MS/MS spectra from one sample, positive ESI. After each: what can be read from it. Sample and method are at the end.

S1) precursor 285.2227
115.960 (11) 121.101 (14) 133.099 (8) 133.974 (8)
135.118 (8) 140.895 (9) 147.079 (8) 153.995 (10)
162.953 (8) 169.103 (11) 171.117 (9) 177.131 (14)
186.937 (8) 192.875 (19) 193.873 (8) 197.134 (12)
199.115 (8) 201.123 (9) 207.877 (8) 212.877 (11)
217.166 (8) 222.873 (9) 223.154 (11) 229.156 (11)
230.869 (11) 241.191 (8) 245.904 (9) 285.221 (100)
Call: Tentative composition C20H29O+. A better scan would help confirm this. Eluted at 10.4 min.

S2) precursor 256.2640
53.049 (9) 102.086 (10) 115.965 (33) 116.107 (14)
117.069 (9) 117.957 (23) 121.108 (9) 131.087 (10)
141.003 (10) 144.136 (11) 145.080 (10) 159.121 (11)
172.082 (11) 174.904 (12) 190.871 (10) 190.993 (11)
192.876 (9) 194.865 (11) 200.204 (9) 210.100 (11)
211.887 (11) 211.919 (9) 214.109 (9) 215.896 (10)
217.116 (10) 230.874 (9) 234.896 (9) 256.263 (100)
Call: Tentative composition C16H34NO+. A better scan would help confirm this. Much of the strong signal is not assigned to this ion. Eluted at 10.5 min.

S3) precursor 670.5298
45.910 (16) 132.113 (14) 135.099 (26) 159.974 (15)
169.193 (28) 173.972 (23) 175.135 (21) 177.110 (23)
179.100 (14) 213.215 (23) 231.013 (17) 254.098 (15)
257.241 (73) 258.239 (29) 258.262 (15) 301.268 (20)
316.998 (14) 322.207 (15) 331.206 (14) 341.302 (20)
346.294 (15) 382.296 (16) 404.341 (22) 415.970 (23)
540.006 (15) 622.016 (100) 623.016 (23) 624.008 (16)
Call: Fragments with one fitting formula: 169.193 C12H25+, 132.113 C5H14N3O+. Formula: undetermined. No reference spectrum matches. Eluted at 11.6 min.

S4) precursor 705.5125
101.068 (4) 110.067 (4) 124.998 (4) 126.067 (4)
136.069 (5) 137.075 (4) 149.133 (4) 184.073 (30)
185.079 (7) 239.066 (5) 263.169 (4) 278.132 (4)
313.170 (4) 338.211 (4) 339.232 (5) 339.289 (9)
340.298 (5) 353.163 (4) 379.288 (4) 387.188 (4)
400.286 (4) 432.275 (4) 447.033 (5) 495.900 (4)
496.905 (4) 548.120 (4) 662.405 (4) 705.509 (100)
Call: Fragments with one fitting formula: 149.133 C11H17+. Formula: undetermined. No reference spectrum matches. Eluted at 11.1 min.

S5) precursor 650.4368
141.128 (8)[C9H17O+] 152.056 (9) 184.075 (100)[C12H10NO+] 185.074 (12)
205.125 (7) 228.148 (7) 316.170 (8)[C22H22NO+] 323.318 (8)
329.162 (7) 336.918 (8) 339.235 (9) 342.211 (8)
342.244 (8)[C22H32NO2+] 343.219 (14) 349.300 (8) 350.253 (10)[C17H36NO6+]
364.227 (8)[C17H35NO5P+] 366.959 (7) 371.260 (7) 381.114 (9)
403.829 (8) 506.477 (8) 507.533 (10) 523.214 (7)
525.143 (8) 539.751 (8) 571.093 (7) 650.428 (11)
Call: Likely the lipid PC 25:1;O (C33H64NO9P, [M+H]+). Eluted at 10.1 min.

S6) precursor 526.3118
95.086 (9)[C7H11+] 111.112 (9) 155.010 (25)[C3H8O5P+] 156.091 (9)
171.010 (8) 174.025 (8) 184.075 (21)[C12H10NO+] 188.965 (9)
197.092 (8)[C7H18O4P+] 214.942 (8) 215.196 (8) 229.924 (11)
247.233 (12) 248.943 (8) 257.970 (8) 267.266 (13)[C18H35O+]
276.923 (8) 294.114 (8) 332.202 (8) 339.287 (24)[C21H39O3+]
341.304 (100)[C21H41O3+] 342.309 (35) 343.230 (9) 354.302 (23)
376.197 (8) 463.453 (9) 483.578 (8) 524.376 (14)
Call: Likely the lipid LPS 18:0 (C24H48NO9P, [M+H]+). Eluted at 10.0 min.

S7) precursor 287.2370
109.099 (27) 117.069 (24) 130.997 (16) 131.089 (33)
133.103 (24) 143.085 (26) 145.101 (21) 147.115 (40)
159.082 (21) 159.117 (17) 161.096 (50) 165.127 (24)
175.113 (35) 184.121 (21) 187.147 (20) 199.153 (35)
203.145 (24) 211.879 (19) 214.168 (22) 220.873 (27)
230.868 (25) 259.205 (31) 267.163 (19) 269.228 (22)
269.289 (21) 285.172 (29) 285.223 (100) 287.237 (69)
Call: The ion is C20H31O+. Eluted at 10.6 min.

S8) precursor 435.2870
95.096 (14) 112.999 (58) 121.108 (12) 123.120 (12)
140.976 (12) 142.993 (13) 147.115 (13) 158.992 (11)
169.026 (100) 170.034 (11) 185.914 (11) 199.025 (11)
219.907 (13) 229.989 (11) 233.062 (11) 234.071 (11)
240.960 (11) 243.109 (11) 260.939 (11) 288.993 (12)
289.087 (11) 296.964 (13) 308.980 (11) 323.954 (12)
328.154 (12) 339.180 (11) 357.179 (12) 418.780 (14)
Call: Tentative composition C22H44O6P+. A better scan would help confirm this. Much of the strong signal is not assigned to this ion. Eluted at 11.3 min.

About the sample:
Organism: Homo sapiens
Acquired on: maXis
Study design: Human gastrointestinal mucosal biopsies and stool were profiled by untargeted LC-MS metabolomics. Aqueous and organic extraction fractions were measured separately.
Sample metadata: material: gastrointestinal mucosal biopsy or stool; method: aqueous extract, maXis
Data set: Human dataset
Keywords: Human, Gastrointestinal tract
